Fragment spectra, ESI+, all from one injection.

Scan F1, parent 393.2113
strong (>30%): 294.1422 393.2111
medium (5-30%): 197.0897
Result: Likely formula C17H30N4O5 ([M+Na]+, ion C17H30N4NaO5+). tR 1.6 min.
Chance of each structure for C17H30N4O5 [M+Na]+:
- CC(C)C(N)C(=O)NCC(=O)N1CCCC1C(=O)NC(C(=O)O)C(C)C (in silico) 0.17
- not listed 0.83
Peak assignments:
- 197.0897 = C7H14N2NaO3+ (loss of C10H16N2O2)
- 294.1422 = C12H21N3NaO4+ (loss of C5H9NO)
- 393.2111 = precursor

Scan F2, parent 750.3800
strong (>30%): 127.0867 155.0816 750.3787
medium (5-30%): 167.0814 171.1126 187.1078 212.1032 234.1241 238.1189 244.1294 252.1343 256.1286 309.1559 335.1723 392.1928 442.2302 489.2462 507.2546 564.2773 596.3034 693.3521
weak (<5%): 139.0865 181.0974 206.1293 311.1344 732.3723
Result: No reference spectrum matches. No confident formula. Fragments with one fitting formula: 171.1126 C8H15N2O2+, 167.0814 C8H11N2O2+, 155.0816 C7H11N2O2+, 127.0867 C6H11N2O+. tR 1.6 min.

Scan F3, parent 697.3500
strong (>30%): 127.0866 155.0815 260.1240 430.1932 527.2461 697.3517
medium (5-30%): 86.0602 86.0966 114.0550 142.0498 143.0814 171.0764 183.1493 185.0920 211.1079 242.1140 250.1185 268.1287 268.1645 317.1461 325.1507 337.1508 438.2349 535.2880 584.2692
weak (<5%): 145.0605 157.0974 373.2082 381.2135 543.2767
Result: Likely formula C30H48N8O11 ([M+H]+, ion C30H49N8O11+). Likely class: Polypeptides. tR 1.6 min.
Peak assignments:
- 86.0602 = C4H8NO+
- 86.0966 = C5H12N+
- 114.0550 = C5H8NO2+
- 127.0866 = C6H11N2O+
- 142.0498 = C6H8NO3+
- 143.0814 = C6H11N2O2+
- 145.0605 = C5H9N2O3+
- 155.0815 = C7H11N2O2+
- 157.0974 = C7H13N2O2+
- 171.0764 = C7H11N2O3+
- 183.1493 = C10H19N2O+
- 185.0920 = C8H13N2O3+
- 211.1079 = C10H15N2O3+
- 242.1140 = C10H16N3O4+
- 250.1185 = C12H16N3O3+
- 260.1240 = C10H18N3O5+
- 268.1287 = C12H18N3O4+
- 325.1507 = C14H21N4O5+
- 337.1508 = C15H21N4O5+
- 430.1932 = C17H28N5O8+
- 527.2461 = C22H35N6O9+ (loss of C8H14N2O2)
- 543.2767 = C23H39N6O9+ (loss of C7H10N2O2)
- 697.3517 = precursor

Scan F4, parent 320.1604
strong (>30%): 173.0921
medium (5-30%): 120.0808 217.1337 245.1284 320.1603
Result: Likely Phe-Pro-Gly, NC(Cc1ccccc1)C(=O)N1CCCC1C(=O)NCC(=O)O or a close isomer (C16H21N3O4, [M+H]+). Likely class: Carboxylic acids and derivatives. tR 1.6 min.
Chance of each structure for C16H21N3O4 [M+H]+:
- Phe-Pro-Gly, NC(Cc1ccccc1)C(=O)N1CCCC1C(=O)NCC(=O)O 0.81
- not listed 0.19
Peak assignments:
- 120.0808 = C8H10N+
- 173.0921 = C7H13N2O3+ (loss of C9H9NO)
- 217.1337 = C13H17N2O+ (loss of C3H5NO3)
- 245.1284 = C14H17N2O2+ (loss of C2H5NO2)
- 320.1603 = precursor

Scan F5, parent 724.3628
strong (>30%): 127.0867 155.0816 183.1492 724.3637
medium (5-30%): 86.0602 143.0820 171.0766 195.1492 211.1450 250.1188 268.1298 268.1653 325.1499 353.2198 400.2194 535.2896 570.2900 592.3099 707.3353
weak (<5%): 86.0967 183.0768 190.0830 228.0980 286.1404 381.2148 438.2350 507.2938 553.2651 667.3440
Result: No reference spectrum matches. Tentative formulas, best first: C33H55N3NaO13+, score 0.89. Top candidate: [M+Na]+ of C33H55N3O13. If C33H55N3NaO13+: assigned ions: 707.3353 C33H52N2NaO13+, 667.3440 C33H51N2O12+, 553.2651 C28H41O11+, 438.2350 C19H36NO10+, 381.2148 C21H30N2NaO3+, 353.2198 C20H30N2NaO2+, 325.1499 C13H25O9+, 286.1404 C12H20N3O5+, 268.1653 C13H22N3O3+, 268.1298 C12H18N3O4+, 250.1188 C12H16N3O3+, 228.0980 C9H14N3O4+, 195.1492 C11H19N2O+, 183.1492 C10H19N2O+, 183.0768 C8H11N2O3+, 171.0766 C7H11N2O3+, 155.0816 C7H11N2O2+, 143.0820 C6H11N2O2+, 127.0867 C6H11N2O+, 86.0967 C5H12N+, 86.0602 C4H8NO+. tR 1.6 min.

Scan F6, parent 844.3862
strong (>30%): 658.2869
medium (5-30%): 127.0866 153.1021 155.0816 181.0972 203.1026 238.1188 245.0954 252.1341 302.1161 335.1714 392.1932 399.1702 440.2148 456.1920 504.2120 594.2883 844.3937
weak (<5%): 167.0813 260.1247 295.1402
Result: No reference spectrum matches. No confident formula. Fragments with one fitting formula: 155.0816 C7H11N2O2+, 153.1021 C8H13N2O+, 127.0866 C6H11N2O+. tR 1.7 min.

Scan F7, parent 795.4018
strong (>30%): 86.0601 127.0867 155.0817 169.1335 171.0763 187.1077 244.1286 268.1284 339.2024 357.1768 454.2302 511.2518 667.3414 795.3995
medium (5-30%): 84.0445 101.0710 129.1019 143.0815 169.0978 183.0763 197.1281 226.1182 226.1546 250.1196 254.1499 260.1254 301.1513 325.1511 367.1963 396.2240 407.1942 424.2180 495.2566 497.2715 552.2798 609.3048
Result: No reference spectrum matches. No confident formula. Fragments with one fitting formula: 171.0763 C7H11N2O3+, 169.1335 C9H17N2O+, 169.0978 C8H13N2O2+, 155.0817 C7H11N2O2+, 143.0815 C6H11N2O2+, 129.1019 C6H13N2O+, 127.0867 C6H11N2O+, 101.0710 C4H9N2O+, 86.0601 C4H8NO+, 84.0445 C4H6NO+. tR 1.6 min.

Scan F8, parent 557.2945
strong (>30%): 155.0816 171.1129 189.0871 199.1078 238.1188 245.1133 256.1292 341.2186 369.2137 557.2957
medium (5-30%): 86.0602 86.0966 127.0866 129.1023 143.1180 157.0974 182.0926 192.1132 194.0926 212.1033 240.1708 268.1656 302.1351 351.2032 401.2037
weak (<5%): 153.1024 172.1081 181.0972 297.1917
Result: Likely formula C24H40N6O9 ([M+H]+, ion C24H41N6O9+). A better scan would help confirm this. tR 1.7 min.
Chance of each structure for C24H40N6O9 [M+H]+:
- CC(C)C(NC(=O)CN)C(=O)NC(C(=O)NCC(=O)N1CCCC1C(=O)NC(CCC(=O)O)C(=O)O)C(C)C (in silico) 0.12
- CC(C)C(N)C(=O)NCC(=O)NC(C(=O)NCC(=O)N1CCCC1C(=O)NC(CCC(=O)O)C(=O)O)C(C)C (in silico) 0.03
- not listed 0.85
Peak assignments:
- 86.0602 = C4H8NO+
- 86.0966 = C5H12N+
- 127.0866 = C6H11N2O+
- 129.1023 = C6H13N2O+
- 143.1180 = C7H15N2O+
- 153.1024 = C8H13N2O+
- 155.0816 = C7H11N2O2+
- 157.0974 = C7H13N2O2+
- 171.1129 = C8H15N2O2+
- 172.1081 = C7H14N3O2+
- 181.0972 = C9H13N2O2+
- 182.0926 = C8H12N3O2+
- 189.0871 = C7H13N2O4+
- 192.1132 = C10H14N3O+
- 194.0926 = C9H12N3O2+
- 199.1078 = C9H15N2O3+
- 212.1033 = C9H14N3O3+
- 238.1188 = C11H16N3O3+
- 240.1708 = C12H22N3O2+
- 245.1133 = C10H17N2O5+
- 256.1292 = C11H18N3O4+
- 268.1656 = C13H22N3O3+
- 302.1351 = C12H20N3O6+
- 341.2186 = C16H29N4O4+
- 351.2032 = C17H27N4O4+
- 369.2137 = C17H29N4O5+ (loss of C7H12N2O4)
- 401.2037 = C17H29N4O7+ (loss of C7H12N2O2)
- 557.2957 = precursor

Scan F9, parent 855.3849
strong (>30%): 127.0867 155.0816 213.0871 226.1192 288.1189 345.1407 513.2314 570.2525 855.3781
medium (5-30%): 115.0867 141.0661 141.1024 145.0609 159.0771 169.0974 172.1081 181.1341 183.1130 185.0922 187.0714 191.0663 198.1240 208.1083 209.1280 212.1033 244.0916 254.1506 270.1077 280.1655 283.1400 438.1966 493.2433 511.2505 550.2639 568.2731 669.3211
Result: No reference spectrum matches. No confident formula. Fragments with one fitting formula: 172.1081 C7H14N3O2+, 169.0974 C8H13N2O2+, 155.0816 C7H11N2O2+, 145.0609 C5H9N2O3+, 141.1024 C7H13N2O+, 141.0661 C6H9N2O2+, 127.0867 C6H11N2O+, 115.0867 C5H11N2O+. tR 1.6 min.

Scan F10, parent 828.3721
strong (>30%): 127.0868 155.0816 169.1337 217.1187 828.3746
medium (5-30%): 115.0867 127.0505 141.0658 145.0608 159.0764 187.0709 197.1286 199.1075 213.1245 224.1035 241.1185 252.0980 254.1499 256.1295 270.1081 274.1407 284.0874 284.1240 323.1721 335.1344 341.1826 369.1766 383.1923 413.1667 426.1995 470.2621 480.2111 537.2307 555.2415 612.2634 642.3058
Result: Best ion formula, uncertain: C34H54N9O15+. tR 1.6 min.
Peak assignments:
- 115.0867 = C5H11N2O+
- 127.0505 = C5H7N2O2+
- 127.0868 = C6H11N2O+
- 141.0658 = C6H9N2O2+
- 145.0608 = C5H9N2O3+
- 155.0816 = C7H11N2O2+
- 159.0764 = C6H11N2O3+
- 169.1337 = C9H17N2O+
- 187.0709 = C7H11N2O4+
- 197.1286 = C10H17N2O2+
- 199.1075 = C9H15N2O3+
- 217.1187 = C9H17N2O4+
- 224.1035 = C10H14N3O3+
- 241.1185 = C11H17N2O4+
- 252.0980 = C11H14N3O4+
- 254.1499 = C12H20N3O3+
- 256.1295 = C11H18N3O4+
- 270.1081 = C11H16N3O5+
- 284.0874 = C11H14N3O6+
- 284.1240 = C12H18N3O5+
- 642.3058 = C22H44N9O13+ (loss of C12H10O2)
- 828.3746 = precursor

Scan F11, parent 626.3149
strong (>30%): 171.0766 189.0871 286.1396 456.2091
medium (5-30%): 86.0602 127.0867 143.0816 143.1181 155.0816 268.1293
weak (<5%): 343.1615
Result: Likely formula C27H43N7O10 ([M+H]+, ion C27H44N7O10+). tR 1.6 min.
Peak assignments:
- 86.0602 = C4H8NO+
- 127.0867 = C6H11N2O+
- 143.0816 = C6H11N2O2+
- 143.1181 = C7H15N2O+
- 155.0816 = C7H11N2O2+
- 171.0766 = C7H11N2O3+
- 189.0871 = C7H13N2O4+
- 268.1293 = C12H18N3O4+
- 286.1396 = C12H20N3O5+
- 343.1615 = C14H23N4O6+
- 456.2091 = C19H30N5O8+ (loss of C8H14N2O2)

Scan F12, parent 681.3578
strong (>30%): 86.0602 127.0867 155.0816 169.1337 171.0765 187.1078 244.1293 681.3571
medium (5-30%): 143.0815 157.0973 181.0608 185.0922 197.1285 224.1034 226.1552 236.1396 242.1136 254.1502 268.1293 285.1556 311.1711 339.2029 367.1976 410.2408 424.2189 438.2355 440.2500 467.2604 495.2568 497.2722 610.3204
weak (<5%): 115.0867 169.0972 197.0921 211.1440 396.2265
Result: Best ion formula, uncertain: C30H49N8O10+. tR 1.6 min.
Peak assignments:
- 86.0602 = C4H8NO+
- 115.0867 = C5H11N2O+
- 127.0867 = C6H11N2O+
- 143.0815 = C6H11N2O2+
- 155.0816 = C7H11N2O2+
- 157.0973 = C7H13N2O2+
- 169.0972 = C8H13N2O2+
- 169.1337 = C9H17N2O+
- 171.0765 = C7H11N2O3+
- 181.0608 = C8H9N2O3+
- 185.0922 = C8H13N2O3+
- 187.1078 = C8H15N2O3+
- 197.0921 = C9H13N2O3+
- 197.1285 = C10H17N2O2+
- 211.1440 = C11H19N2O2+
- 224.1034 = C10H14N3O3+
- 226.1552 = C11H20N3O2+
- 236.1396 = C12H18N3O2+
- 242.1136 = C10H16N3O4+
- 244.1293 = C10H18N3O4+
- 254.1502 = C12H20N3O3+
- 268.1293 = C12H18N3O4+
- 285.1556 = C12H21N4O4+
- 339.2029 = C16H27N4O4+
- 410.2408 = C19H32N5O5+
- 438.2355 = C20H32N5O6+
- 495.2568 = C22H35N6O7+ (loss of C8H14N2O3)
- 497.2722 = C22H37N6O7+ (loss of C8H12N2O3)
- 610.3204 = C27H44N7O9+ (loss of C3H5NO)
- 681.3571 = precursor

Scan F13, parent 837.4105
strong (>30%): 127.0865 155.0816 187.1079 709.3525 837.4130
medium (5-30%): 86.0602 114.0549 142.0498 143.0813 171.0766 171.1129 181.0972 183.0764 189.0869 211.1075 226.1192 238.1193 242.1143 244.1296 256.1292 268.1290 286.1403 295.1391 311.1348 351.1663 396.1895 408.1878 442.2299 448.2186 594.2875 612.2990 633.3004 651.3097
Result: Likely formula C36H56N10O13 ([M+H]+, ion C36H57N10O13+). tR 1.6 min.
Peak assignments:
- 86.0602 = C4H8NO+
- 114.0549 = C5H8NO2+
- 127.0865 = C6H11N2O+
- 142.0498 = C6H8NO3+
- 143.0813 = C6H11N2O2+
- 155.0816 = C7H11N2O2+
- 171.0766 = C7H11N2O3+
- 171.1129 = C8H15N2O2+
- 181.0972 = C9H13N2O2+
- 183.0764 = C8H11N2O3+
- 187.1079 = C8H15N2O3+
- 189.0869 = C7H13N2O4+
- 211.1075 = C10H15N2O3+
- 226.1192 = C10H16N3O3+
- 238.1193 = C11H16N3O3+
- 244.1296 = C10H18N3O4+
- 256.1292 = C11H18N3O4+
- 268.1290 = C12H18N3O4+
- 295.1391 = C12H23O8+
- 396.1895 = C18H22N9O2+
- 612.2990 = C26H42N7O10+
- 651.3097 = C28H43N8O10+ (loss of C8H14N2O3)
- 837.4130 = precursor

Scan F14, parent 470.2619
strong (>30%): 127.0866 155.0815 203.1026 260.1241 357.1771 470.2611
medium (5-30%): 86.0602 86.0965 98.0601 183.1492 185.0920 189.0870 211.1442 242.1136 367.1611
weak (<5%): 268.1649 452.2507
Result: Best ion formula, uncertain: C21H36N5O7+. Another ion of the same compound would help confirm this. tR 1.6 min.
Peak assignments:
- 86.0602 = C4H8NO+
- 86.0965 = C5H12N+
- 98.0601 = C5H8NO+
- 127.0866 = C6H11N2O+
- 155.0815 = C7H11N2O2+
- 183.1492 = C10H19N2O+
- 185.0920 = C8H13N2O3+
- 189.0870 = C7H13N2O4+
- 203.1026 = C8H15N2O4+
- 211.1442 = C11H19N2O2+
- 242.1136 = C10H16N3O4+
- 260.1241 = C10H18N3O5+
- 268.1649 = C13H22N3O3+
- 357.1771 = C15H25N4O6+ (loss of C6H11NO)
- 367.1611 = C16H23N4O6+ (loss of C5H13NO)
- 452.2507 = C21H34N5O6+ (loss of H2O)
- 470.2611 = precursor

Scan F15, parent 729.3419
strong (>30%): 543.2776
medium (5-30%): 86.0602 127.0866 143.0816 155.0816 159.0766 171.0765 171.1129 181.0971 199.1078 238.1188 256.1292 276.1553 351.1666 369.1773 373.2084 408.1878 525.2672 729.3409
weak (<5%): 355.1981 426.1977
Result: Best ion formula, uncertain: C30H49N8O13+. tR 1.6 min.
Peak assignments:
- 86.0602 = C4H8NO+
- 127.0866 = C6H11N2O+
- 143.0816 = C6H11N2O2+
- 155.0816 = C7H11N2O2+
- 159.0766 = C6H11N2O3+
- 171.0765 = C7H11N2O3+
- 171.1129 = C8H15N2O2+
- 181.0971 = C9H13N2O2+
- 199.1078 = C9H15N2O3+
- 238.1188 = C11H16N3O3+
- 256.1292 = C11H18N3O4+
- 276.1553 = C11H22N3O5+
- 351.1666 = C16H23N4O5+
- 729.3409 = precursor

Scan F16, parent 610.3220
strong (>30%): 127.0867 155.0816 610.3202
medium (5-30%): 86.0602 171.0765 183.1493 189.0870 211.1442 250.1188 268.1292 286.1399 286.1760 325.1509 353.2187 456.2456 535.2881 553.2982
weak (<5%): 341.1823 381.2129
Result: Best ion formula, uncertain: C27H44N7O9+. tR 1.6 min.
Peak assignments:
- 86.0602 = C4H8NO+
- 127.0867 = C6H11N2O+
- 155.0816 = C7H11N2O2+
- 171.0765 = C7H11N2O3+
- 183.1493 = C10H19N2O+
- 189.0870 = C7H13N2O4+
- 211.1442 = C11H19N2O2+
- 250.1188 = C12H16N3O3+
- 268.1292 = C12H18N3O4+
- 286.1399 = C12H20N3O5+
- 286.1760 = C13H24N3O4+
- 325.1509 = C14H21N4O5+
- 341.1823 = C15H25N4O5+
- 353.2187 = C17H29N4O4+
- 456.2456 = C20H34N5O7+ (loss of C7H10N2O2)
- 535.2881 = C25H39N6O7+ (loss of C2H5NO2)
- 553.2982 = C25H41N6O8+ (loss of C2H3NO)
- 610.3202 = precursor

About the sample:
Source: Pseudomonas sp. 1606
Acquired on: Q Exactive
Preparation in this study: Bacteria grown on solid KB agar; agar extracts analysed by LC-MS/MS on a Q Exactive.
Run details: time: 48 h
Data set: Pseud Bac interaction
Keywords: Bacterial interactions
